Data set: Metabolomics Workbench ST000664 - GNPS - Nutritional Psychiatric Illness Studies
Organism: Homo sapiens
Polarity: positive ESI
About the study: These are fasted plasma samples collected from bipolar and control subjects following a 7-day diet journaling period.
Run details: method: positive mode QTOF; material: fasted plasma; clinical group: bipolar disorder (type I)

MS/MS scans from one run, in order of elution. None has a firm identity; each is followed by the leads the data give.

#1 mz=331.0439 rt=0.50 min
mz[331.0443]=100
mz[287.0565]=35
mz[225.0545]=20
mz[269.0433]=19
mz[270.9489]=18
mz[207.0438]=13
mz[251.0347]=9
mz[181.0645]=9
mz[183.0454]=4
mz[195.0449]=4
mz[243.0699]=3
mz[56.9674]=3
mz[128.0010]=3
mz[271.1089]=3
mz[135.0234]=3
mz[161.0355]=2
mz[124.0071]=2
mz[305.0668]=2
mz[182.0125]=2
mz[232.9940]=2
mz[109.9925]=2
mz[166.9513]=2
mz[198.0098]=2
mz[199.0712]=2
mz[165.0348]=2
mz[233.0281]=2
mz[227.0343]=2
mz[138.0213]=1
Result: Tentative composition C16H11O8+. This scan alone may not settle the call.
Chance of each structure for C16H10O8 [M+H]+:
2-(2,6-dicarboxyphenyl)benzene-1,3-dicarboxylic acid, O=C(O)c1cccc(C(=O)O)c1-c1c(C(=O)O)cccc1C(=O)O, p=0.10
other, p=0.90
Peak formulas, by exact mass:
181.0645: C13H9O+
183.0454: C12H7O2+
195.0449: C13H7O2+
225.0545: C14H9O3+
227.0343: C13H7O4+
269.0433: C15H9O5+
287.0565: C15H11O6+
331.0443: precursor

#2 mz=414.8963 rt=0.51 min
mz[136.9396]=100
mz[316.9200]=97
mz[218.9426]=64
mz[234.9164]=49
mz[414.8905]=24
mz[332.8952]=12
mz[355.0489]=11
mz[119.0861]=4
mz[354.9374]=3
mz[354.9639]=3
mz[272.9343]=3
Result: Reads as inorganic or metal-containing ion.

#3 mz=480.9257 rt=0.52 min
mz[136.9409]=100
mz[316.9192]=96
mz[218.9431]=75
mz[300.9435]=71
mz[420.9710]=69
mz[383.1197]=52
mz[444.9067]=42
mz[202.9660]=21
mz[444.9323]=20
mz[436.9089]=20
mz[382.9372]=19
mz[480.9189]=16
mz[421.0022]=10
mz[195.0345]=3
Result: Reads as inorganic or metal-containing ion. This scan alone may not settle the call.

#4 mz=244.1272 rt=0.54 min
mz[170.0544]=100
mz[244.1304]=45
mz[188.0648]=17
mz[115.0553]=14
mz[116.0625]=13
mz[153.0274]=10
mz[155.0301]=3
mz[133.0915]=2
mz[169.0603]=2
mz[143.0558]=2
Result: Losses from the precursor: C4H8 to 188.0648.

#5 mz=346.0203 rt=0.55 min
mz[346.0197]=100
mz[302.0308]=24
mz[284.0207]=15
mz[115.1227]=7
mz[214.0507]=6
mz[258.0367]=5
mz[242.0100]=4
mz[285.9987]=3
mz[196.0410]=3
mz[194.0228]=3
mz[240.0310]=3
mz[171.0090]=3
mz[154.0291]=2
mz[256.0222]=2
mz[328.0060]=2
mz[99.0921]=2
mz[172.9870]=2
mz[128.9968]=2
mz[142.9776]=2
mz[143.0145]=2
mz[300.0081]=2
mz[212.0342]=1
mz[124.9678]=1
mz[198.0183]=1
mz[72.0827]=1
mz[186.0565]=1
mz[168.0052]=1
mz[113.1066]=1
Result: Reads as metal adduct ion.

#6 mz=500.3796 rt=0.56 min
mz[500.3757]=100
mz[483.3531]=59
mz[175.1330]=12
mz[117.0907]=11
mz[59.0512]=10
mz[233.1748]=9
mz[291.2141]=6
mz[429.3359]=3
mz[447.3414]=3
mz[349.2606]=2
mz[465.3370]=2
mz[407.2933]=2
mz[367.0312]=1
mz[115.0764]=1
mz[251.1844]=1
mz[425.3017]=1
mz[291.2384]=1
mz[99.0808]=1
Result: Tentatively PPG (8), CC(O)COC(C)COC(C)COC(C)COC(C)COC(C)COC(C)COC(C)CO or a related isomer (C24H50O9, [M+NH4]+).
Chance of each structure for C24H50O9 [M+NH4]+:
PPG (8), CC(O)COC(C)COC(C)COC(C)COC(C)COC(C)COC(C)COC(C)CO, p=0.19
CC(O)COC(C)COC(C)COC(C)COCC(C)OCC(C)OCC(C)OCC(C)O, p=0.07
OCCCOCCCOCCCOCCCOCCCOCCCOCCCOCCCO, p=0.06
other, p=0.68
Peak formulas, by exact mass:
117.0907: C6H13O2+
175.1330: C9H19O3+
233.1748: C12H25O4+
483.3531: C24H51O9+
500.3757: precursor

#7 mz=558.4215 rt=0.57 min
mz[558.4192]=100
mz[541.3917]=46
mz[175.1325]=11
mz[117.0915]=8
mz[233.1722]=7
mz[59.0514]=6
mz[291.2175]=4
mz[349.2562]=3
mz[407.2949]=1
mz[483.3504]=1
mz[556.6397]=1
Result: Tentatively PPG (9), CC(O)COC(C)COC(C)COC(C)COC(C)COC(C)COC(C)COC(C)COC(C)CO (C27H56O10, [M+NH4]+).
Chance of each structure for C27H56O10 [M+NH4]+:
PPG (9), CC(O)COC(C)COC(C)COC(C)COC(C)COC(C)COC(C)COC(C)COC(C)CO, p=0.67
other, p=0.33
Peak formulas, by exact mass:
117.0915: C6H13O2+
175.1325: C9H19O3+
291.2175: C15H31O5+
541.3917: C27H57O10+
558.4192: precursor

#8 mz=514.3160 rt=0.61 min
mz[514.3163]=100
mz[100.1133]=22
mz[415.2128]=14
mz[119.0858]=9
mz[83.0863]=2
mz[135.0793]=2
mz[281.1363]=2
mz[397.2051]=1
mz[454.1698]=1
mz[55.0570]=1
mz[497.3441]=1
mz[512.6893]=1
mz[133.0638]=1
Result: Low-mass fragments fit 119.0858 C9H11+, 100.1133 C6H14N+, 83.0863 C6H11+.

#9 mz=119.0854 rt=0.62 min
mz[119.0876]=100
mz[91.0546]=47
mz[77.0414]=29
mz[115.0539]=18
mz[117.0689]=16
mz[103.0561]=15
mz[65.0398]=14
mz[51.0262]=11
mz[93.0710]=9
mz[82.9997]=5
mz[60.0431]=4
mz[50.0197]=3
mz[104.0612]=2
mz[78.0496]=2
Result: Losses from the precursor: C2H4 to 91.0546. Low-mass fragments fit 93.0710 C7H9+, 91.0546 C7H7+, 65.0398 C5H5+. Possible markers: 91.0546 (benzyl or tropylium).

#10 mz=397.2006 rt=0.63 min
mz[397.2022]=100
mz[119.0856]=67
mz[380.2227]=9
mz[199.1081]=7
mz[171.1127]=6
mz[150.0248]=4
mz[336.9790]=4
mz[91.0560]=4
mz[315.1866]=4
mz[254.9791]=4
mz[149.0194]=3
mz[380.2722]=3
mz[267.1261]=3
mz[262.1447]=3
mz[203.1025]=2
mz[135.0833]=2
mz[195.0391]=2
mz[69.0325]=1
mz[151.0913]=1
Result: Ion formula C24H29O5+; adduct and structure open. This scan alone may not settle the call.
Chance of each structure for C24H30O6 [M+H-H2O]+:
Dimethyldibenzylidene sorbitol, Cc1ccc(C2OC3COC(c4ccc(C)c(C)c4)OC3C(C(O)CO)O2)cc1C, p=0.17
Cc1ccc(C)c(C2OC3COC(c4cc(C)ccc4C)OC3C(C(O)CO)O2)c1, p=0.06
other, p=0.77
Peak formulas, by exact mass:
119.0856: C9H11+
397.2022: precursor

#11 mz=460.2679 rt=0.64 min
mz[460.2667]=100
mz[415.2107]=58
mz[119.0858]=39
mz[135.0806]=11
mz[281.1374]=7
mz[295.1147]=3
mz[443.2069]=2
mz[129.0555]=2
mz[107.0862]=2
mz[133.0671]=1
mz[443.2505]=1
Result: Tentative composition C26H38NO6+.
Peak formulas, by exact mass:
119.0858: C9H11+
135.0806: C9H11O+
281.1374: C15H21O5+
415.2107: C24H31O6+
460.2667: precursor

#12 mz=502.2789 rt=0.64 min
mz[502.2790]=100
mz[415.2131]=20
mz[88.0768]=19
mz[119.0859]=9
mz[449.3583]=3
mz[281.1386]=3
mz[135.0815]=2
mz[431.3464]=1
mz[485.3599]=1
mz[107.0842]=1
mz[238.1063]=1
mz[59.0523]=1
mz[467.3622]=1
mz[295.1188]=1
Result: Formula candidates: C28H40NO7+ (73% of fragment height). Low-mass fragments fit 135.0815 C9H11O+, 119.0859 C9H11+, 88.0768 C4H10NO+.

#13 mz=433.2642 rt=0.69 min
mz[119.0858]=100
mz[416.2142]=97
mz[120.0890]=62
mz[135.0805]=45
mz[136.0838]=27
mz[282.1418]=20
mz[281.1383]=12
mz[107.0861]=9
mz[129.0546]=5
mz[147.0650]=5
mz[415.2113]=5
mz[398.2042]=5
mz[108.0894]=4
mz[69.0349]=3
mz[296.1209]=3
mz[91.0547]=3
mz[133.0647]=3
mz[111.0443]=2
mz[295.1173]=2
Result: Low-mass fragments fit 119.0858 C9H11+, 107.0861 C8H11+.

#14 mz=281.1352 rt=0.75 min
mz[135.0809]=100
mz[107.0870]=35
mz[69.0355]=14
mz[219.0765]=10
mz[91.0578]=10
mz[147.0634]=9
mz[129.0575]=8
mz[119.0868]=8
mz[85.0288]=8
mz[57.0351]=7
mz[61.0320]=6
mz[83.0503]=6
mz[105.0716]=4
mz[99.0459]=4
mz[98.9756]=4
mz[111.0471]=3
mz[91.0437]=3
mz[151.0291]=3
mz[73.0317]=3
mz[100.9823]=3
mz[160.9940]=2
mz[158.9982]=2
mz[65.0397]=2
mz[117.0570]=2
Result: Low-mass fragments fit 119.0868 C9H11+, 107.0870 C8H11+, 85.0288 C4H5O2+, 83.0503 C5H7O+.

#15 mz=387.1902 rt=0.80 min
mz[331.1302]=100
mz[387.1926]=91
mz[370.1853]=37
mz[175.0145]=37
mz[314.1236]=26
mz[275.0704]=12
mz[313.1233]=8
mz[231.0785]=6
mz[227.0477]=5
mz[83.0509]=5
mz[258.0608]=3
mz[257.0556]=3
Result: Tentative composition C21H27N2O5+. Another ion of the same compound would help confirm this.
Peak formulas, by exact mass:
231.0785: C12H11N2O3+
331.1302: C17H19N2O5+
387.1926: precursor

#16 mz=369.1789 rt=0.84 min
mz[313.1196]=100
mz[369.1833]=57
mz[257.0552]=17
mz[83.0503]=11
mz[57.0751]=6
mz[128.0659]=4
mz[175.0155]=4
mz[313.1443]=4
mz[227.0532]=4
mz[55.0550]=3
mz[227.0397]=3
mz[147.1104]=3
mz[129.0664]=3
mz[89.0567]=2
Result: Tentative composition C21H25N2O4+.
Peak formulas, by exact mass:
83.0503: C5H7O+
257.0552: C13H9N2O4+
313.1196: C17H17N2O4+
369.1833: precursor

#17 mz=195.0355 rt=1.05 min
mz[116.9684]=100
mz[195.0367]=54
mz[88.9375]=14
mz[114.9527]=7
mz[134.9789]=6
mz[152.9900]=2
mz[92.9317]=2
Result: Reads as inorganic or metal-containing ion.

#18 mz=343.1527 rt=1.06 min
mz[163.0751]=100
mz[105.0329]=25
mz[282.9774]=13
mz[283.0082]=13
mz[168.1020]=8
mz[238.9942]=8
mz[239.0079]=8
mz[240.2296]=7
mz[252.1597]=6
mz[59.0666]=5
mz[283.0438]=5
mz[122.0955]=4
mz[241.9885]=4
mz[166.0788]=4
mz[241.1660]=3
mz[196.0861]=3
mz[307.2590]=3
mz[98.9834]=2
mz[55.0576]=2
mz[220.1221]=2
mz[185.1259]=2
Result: Likely Di(propylene glycol) dibenzoate, CC(COCC(C)OC(=O)c1ccccc1)OC(=O)c1ccccc1 or a close isomer (C20H22O5, [M+H]+). This scan alone may not settle the call.
Chance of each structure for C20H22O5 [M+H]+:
Di(propylene glycol) dibenzoate, CC(COCC(C)OC(=O)c1ccccc1)OC(=O)c1ccccc1, p=0.30
2-(2-benzoyloxypropoxy)propyl benzoate, CC(COC(=O)c1ccccc1)OCC(C)OC(=O)c1ccccc1, p=0.03
3-(3-benzoyloxypropoxy)propyl benzoate, O=C(OCCCOCCCOC(=O)c1ccccc1)c1ccccc1, p=0.03
other, p=0.64
Peak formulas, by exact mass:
105.0329: C7H5O+
163.0751: C10H11O2+

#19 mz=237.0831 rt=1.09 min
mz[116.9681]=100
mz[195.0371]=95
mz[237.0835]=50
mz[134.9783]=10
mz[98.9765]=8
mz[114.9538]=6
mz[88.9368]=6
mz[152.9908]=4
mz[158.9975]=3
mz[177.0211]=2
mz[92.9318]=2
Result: Probably not a sample metabolite as such: calcium adduct ion, CaC8H21O3S+.
